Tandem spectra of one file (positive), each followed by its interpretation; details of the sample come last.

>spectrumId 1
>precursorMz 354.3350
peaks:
> 68.901   18
> 87.044   51 C4H7O2+
> 88.075   70 C4H10NO+
> 103.075   57 C5H11O2+
> 354.336   100 precursor
ID: Ion formula probably C22H44NO2+. Observed at 1.7 min. Collision energy 35.

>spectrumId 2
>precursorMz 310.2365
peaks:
> 66.932   8
> 70.065   11 C4H8N+
> 72.080   9 C4H10N+
> 85.028   9 C4H5O2+
> 88.878   8
> 100.112   11 C6H14N+
> 116.144   8
> 127.138   9
> 140.106   8 C8H14NO+ (C10H18O2 lost)
> 158.116   8 C8H16NO2+ (C10H16O lost)
> 231.227   10
> 252.195   11 C15H26NO2+ (C3H6O lost)
> 276.108   8
> 310.237   100 precursor
ID: Ion formula probably C18H32NO3+. Observed at 2.9 min. Collision energy 35.
Chance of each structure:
- 0.16 CCN(CC)CCOC(=O)C(CC1CCCO1)CC1CCCO1 as [M+H-H2O]+
- 0.05 CN(C)CCOC(=O)CC1(C2CCC(O)CC2)C=CCCC1 as [M+H]+
- 0.79 none of these

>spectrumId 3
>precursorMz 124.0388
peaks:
> 53.038   8 C4H5+ (C2HNO2 lost)
> 78.033   5 C5H4N+ (CH2O2 lost)
> 80.049   34 C5H6N+ (CO2 lost)
> 96.044   34 C5H6NO+ (CO lost)
> 112.039   4
> 124.039   100 precursor
ID: [M+H]+ of C6H5NO2, probably nicotinic acid, O=C(O)c1cccnc1. Class: Pyridines and derivatives. Observed at 3.0 min. Collision energy 35.
Chance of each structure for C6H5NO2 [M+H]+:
- 0.75 nicotinic acid, O=C(O)c1cccnc1
- 0.07 Isonicotinic acid, O=C(O)c1ccncc1
- 0.03 1,4-dihydrofuro[3,4-b]pyrrol-6-one, O=C1OCc2cc[nH]c21
- 0.15 none of these

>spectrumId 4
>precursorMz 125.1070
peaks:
> 55.917   2
> 97.076   25 C5H9N2+ (C2H4 lost)
> 125.107   100 precursor
ID: Ion formula C7H13N2+; adduct and structure open. This scan alone may not settle the call. Observed at 3.9 min. Collision energy 35.

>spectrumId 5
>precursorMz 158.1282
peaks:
> 84.055   65 C3H6N3+ (C4H10O lost)
> 99.080   100 C6H11O+ (CH5N3 lost)
> 136.057   15
> 158.128   52 precursor
ID: C7H16N3O+; most likely C7H15N3O as [M+H]+. No structure assigned. Observed at 4.2 min. Collision energy 35.
Chance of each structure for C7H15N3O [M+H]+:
- 0.25 2-(5-oxohexyl)guanidine, CC(=O)CCCCN=C(N)N
- 0.75 none of these

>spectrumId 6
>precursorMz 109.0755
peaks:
> 72.997   3
> 82.065   8 C5H8N+ (HCN lost)
> 92.049   4 C6H6N+ (NH3 lost)
> 94.052   8 C5H6N2+•
> 109.075   100 precursor
ID: [M+H]+ of C6H8N2; best candidate, uncertain: 2-Ethylpyrazine, CCc1cnccn1. Class: Diazines. Observed at 4.5 min. Collision energy 35.
Chance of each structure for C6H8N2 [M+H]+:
- 0.60 2-Ethylpyrazine, CCc1cnccn1
- 0.06 3-Amino-4-methylpyridine, Cc1ccncc1N
- 0.05 2-amino-4-methylpyridine, Cc1ccnc(N)c1
- 0.29 none of these

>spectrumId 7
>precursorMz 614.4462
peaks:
> 87.044   47 C4H7O2+
> 89.059   100 C4H9O2+
> 128.933   32
> 133.085   70 C6H13O3+
> 137.115   31
> 181.899   30
> 268.747   33
> 415.252   58 C18H39O10+ (C12H25NO lost)
> 518.076   42
> 591.094   46
ID: Ion formula probably C30H64NO11+. This spectrum alone may not be enough to confirm it. Observed at 5.5 min. Collision energy 35.
Chance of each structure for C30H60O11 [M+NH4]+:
- 0.38 CCCCCCCCCCCCOCCOCCOCCOCCOCCOCCOCCOCCOCC(=O)O
- 0.62 none of these

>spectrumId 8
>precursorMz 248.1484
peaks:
> 62.087   11
> 81.010   12
> 85.028   100 C4H5O2+ (C7H17NO3 lost)
> 86.048   11
> 103.038   17 C4H7O3+ (C7H15NO2 lost)
> 139.978   12
> 153.968   12
> 192.244   13
> 248.148   49 precursor
ID: Ion formula probably C11H22NO5+. Observed at 7.7 min. Collision energy 35.

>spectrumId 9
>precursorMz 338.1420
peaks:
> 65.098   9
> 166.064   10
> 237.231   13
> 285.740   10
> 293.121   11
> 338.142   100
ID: Ion formula C12H21N5NaO5+; adduct and structure open. This scan alone may not settle the call. Observed at 8.7 min. Collision energy 35.

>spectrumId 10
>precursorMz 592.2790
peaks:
> 89.059   15
> 91.000   5
> 133.085   7
> 172.914   8
> 490.236   6 C33H32NO3+ (C3H6N2O2 lost)
> 592.279   100 precursor
ID: Ion formula probably C36H38N3O5+. Observed at 10.2 min. Collision energy 35.

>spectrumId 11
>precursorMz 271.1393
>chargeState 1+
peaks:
> 56.049   17 C3H6N+
> 71.070   17
> 83.060   20 C4H7N2+ (C7H12N2O4 lost)
> 97.076   42 C5H9N2+ (C6H10N2O4 lost)
> 102.929   16
> 218.093   20
> 232.744   17
> 254.113   29 C11H16N3O4+ (NH3 lost)
> 271.139   100 precursor
ID: Ion formula probably C11H19N4O4+. Observed at 10.3 min. Collision energy 35.

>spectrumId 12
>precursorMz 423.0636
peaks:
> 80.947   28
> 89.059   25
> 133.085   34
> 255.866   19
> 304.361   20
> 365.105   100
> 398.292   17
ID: No confident formula. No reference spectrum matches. Observed at 11.2 min. Collision energy 35.

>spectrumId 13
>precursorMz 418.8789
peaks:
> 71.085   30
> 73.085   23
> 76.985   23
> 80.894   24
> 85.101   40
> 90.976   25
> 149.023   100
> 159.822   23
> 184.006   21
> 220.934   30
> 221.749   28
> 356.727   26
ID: No confident formula. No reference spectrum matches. The spectrum may be mixed. Observed at 11.7 min. Collision energy 35.

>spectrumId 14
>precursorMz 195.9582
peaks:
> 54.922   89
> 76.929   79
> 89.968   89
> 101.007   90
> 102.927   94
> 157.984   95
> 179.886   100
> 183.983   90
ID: Reads as inorganic or metal-containing ion. Observed at 12.7 min. Collision energy 35.

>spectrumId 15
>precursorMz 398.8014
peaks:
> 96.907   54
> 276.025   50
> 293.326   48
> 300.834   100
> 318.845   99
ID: Reads as inorganic or metal-containing ion. Observed at 12.8 min. Collision energy 35.

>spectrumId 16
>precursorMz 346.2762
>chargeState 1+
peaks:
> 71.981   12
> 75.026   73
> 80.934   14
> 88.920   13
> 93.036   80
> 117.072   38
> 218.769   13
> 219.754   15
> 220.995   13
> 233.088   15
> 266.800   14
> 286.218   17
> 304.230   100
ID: Losses from the precursor: C3H6 to 304.230. Candidate ion formulas, none certain: C19H40NO2S+ (score 0.38, explains 56%). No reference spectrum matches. Observed at 15.0 min. Collision energy 35.

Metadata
MS platform: Obitrap ID-X Tribrid
Run details: method: HILIC, positive ESI, metabolomics; run type: pooled QC; material: Bone
Study: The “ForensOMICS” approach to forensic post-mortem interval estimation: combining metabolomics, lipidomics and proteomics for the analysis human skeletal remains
